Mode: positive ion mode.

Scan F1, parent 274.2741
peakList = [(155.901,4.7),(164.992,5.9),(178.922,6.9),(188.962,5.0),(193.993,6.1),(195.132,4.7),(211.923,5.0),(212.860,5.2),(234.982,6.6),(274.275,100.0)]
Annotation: Best ion formula, uncertain: C16H36NO2+. tR 3.2 min.

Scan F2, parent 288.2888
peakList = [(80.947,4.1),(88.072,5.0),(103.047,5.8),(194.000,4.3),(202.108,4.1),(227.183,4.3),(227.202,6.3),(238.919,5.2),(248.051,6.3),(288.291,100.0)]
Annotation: Composition C17H38NO2+; not identified further. This scan alone may not settle the call. tR 3.2 min.

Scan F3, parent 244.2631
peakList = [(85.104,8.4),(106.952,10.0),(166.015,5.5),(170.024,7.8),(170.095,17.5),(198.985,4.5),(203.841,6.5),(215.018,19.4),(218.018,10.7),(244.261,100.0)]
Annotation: Best ion formula, uncertain: C15H34NO+. tR 3.3 min.

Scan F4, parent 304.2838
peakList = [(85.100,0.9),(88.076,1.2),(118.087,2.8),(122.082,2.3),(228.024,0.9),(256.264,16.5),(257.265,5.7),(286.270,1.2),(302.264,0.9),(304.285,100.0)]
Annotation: Best ion formula, uncertain: C17H38NO3+. This scan alone may not settle the call. tR 3.4 min.
Peaks: 304.285 = C17H38NO3+ precursor; 256.264 = C16H34NO+ (loss of CH4O2); 122.082 = C4H12NO3+; 88.076 = C4H10NO+; 85.100 = C6H13+

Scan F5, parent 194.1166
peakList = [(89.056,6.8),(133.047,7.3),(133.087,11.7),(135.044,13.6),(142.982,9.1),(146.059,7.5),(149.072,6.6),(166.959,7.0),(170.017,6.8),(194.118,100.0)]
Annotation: Best ion formula, uncertain: C11H16NO2+. This scan alone may not settle the call. tR 3.5 min.

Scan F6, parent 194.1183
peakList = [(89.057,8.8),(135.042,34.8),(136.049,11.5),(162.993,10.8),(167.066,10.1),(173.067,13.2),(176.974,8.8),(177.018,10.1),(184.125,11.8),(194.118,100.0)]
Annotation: Best ion formula, uncertain: C11H16NO2+. This scan alone may not settle the call. tR 4.0 min.

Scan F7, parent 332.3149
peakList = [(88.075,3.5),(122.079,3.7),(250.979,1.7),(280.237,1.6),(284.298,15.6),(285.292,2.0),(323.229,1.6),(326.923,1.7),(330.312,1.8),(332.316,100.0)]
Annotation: Best ion formula, uncertain: C19H42NO3+. This scan alone may not settle the call. tR 4.1 min.

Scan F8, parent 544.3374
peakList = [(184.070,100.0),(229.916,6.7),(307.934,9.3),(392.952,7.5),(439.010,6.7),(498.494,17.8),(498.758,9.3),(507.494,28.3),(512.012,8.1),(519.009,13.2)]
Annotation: Composition C28H51NO7P+; not identified further. This scan alone may not settle the call. tR 4.1 min.

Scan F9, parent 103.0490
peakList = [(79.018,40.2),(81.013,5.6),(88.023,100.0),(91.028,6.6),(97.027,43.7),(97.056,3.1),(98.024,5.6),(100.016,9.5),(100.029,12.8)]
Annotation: Unassigned. tR 4.1 min.

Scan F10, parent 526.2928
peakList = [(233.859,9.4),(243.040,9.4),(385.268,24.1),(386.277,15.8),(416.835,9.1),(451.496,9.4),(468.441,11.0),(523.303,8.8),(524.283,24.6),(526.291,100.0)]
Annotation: Best ion formula, uncertain: C27H45NO7P+. tR 4.1 min.

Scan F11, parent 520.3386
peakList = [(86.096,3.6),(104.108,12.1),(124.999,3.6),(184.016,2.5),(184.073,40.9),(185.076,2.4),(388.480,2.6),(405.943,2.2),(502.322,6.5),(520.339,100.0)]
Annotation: Tentatively the lipid LPC 18:2 (C26H50NO7P, [M+H]+). tR 4.2 min.
Peaks: 520.339 = C26H51NO7P+ precursor; 184.073 = C5H15NO4P+; 184.016 = C7H7NO3P+; 124.999 = C2H6O4P+; 86.096 = C5H12N+

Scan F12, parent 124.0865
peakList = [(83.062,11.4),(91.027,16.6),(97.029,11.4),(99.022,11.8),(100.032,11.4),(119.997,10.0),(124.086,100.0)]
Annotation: Best ion formula, uncertain: C6H10N3+. This scan alone may not settle the call. tR 4.4 min.

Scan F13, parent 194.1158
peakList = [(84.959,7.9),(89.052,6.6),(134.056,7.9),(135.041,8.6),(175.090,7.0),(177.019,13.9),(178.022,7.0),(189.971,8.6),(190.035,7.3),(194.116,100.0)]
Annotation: Best ion formula, uncertain: C11H16NO2+. This scan alone may not settle the call. tR 4.8 min.

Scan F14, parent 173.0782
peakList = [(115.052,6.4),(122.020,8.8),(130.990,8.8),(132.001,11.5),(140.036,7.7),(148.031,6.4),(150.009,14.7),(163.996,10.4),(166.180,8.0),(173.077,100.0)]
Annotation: Best ion formula, uncertain: C6H14NaO4+. Another ion of the same compound would help confirm this. tR 4.9 min.

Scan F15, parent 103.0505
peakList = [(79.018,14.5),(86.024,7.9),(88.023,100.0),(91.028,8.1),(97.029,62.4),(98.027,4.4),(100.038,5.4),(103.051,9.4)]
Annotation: Best ion formula, uncertain: C3H7N2O2+. This scan alone may not settle the call. Much of the strong signal is not assigned to this ion. tR 4.9 min.

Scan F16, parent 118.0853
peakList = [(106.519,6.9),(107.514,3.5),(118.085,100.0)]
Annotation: Best ion formula, uncertain: C5H12NO2+. This scan alone may not settle the call. tR 5.3 min.

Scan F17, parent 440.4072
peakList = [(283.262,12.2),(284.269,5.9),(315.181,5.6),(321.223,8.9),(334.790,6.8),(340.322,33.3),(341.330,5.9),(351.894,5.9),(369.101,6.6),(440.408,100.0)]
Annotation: Best ion formula, uncertain: C27H54NO3+. This scan alone may not settle the call. tR 5.5 min.

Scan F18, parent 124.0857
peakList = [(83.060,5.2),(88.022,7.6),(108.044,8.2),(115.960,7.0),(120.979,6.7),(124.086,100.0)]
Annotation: Best ion formula, uncertain: C6H10N3+. This scan alone may not settle the call. tR 5.6 min.

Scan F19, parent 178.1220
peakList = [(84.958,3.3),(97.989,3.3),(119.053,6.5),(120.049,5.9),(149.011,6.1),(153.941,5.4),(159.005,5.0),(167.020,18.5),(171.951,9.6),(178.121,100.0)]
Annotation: Best ion formula, uncertain: C11H16NO+. This scan alone may not settle the call. tR 5.8 min.

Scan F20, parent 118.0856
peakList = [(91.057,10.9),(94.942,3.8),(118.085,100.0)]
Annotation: Best ion formula, uncertain: C5H12NO2+. This scan alone may not settle the call. tR 5.9 min.

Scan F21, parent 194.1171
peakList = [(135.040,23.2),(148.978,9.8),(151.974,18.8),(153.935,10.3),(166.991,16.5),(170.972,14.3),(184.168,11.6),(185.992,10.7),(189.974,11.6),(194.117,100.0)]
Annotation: Composition C11H16NO2+; not identified further. This scan alone may not settle the call. tR 6.2 min.

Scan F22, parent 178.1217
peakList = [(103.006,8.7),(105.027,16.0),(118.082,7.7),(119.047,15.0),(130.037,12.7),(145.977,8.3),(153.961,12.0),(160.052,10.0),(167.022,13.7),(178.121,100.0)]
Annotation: Best ion formula, uncertain: C11H16NO+. This scan alone may not settle the call. tR 6.4 min.

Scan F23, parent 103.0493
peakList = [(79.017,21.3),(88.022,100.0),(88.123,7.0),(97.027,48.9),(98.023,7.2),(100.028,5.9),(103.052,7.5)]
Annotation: Best ion formula, uncertain: C3H7N2O2+. This scan alone may not settle the call. Much of the strong signal is not assigned to this ion. tR 6.4 min.

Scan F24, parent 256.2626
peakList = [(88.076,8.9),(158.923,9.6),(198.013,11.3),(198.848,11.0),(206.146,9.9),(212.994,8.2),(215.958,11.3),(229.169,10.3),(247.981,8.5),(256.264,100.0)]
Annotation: Best ion formula, uncertain: C16H34NO+. This scan alone may not settle the call. tR 6.6 min.

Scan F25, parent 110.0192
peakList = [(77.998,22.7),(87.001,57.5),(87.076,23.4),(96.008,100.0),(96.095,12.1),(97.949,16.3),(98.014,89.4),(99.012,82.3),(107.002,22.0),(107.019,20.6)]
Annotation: Reads as magnesium adduct ion (MgC2H7O2Na+). This scan alone may not settle the call. tR 6.8 min.

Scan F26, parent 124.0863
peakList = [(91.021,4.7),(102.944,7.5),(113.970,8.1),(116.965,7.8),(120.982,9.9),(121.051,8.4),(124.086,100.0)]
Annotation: Best ion formula, uncertain: C6H10N3+. tR 6.9 min.

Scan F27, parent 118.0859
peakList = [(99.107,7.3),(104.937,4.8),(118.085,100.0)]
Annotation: Best ion formula, uncertain: C5H12NO2+. This scan alone may not settle the call. tR 6.9 min.

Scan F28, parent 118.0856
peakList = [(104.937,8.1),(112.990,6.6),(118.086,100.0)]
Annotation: Best ion formula, uncertain: C5H12NO2+. This scan alone may not settle the call. tR 6.9 min.

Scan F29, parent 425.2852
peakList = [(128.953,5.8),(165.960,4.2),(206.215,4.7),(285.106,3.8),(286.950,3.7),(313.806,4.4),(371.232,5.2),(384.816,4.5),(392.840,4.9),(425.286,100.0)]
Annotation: Best ion formula, uncertain: C22H42NaO6+. Another ion of the same compound would help confirm this. tR 7.3 min.

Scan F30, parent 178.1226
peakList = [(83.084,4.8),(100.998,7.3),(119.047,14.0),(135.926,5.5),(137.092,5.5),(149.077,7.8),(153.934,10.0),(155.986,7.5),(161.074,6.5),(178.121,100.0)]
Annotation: Best ion formula, uncertain: C11H16NO+. tR 7.5 min.

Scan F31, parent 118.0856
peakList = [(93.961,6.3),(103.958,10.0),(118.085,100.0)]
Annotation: Best ion formula, uncertain: C5H12NO2+. This scan alone may not settle the call. tR 7.5 min.

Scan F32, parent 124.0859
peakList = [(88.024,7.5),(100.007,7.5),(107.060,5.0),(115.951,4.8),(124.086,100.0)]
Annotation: Best ion formula, uncertain: C6H10N3+. This scan alone may not settle the call. tR 7.6 min.

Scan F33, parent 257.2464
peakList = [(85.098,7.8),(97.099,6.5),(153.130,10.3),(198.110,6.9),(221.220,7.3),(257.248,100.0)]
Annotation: Best ion formula, uncertain: C16H33O2+. tR 7.7 min.

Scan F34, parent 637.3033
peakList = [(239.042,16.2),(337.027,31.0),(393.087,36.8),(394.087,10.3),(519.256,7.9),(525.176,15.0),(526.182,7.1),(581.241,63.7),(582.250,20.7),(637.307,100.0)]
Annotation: Best ion formula, uncertain: C33H51O8P2+. tR 7.8 min.
Peaks: 637.307 = C33H51O8P2+ precursor; 582.250 = C29H44O8P2+•; 581.241 = C29H43O8P2+ (loss of C4H8); 525.176 = C25H35O8P2+; 393.087 = C15H23O8P2+; 239.042 = C4H17O7P2+
Candidates for C33H50O8P2 [M+H]+, with the chance of each: CC(C)(C)c1ccc(OP2(=O)OCC3(CO2)COP(=O)(Oc2ccc(C(C)(C)C)cc2C(C)(C)C)OC3)c(C(C)(C)C)c1 27%; not listed 73%

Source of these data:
Species: Mus musculus
Instrument: maXis
Health: autism spectrum disorder model
Data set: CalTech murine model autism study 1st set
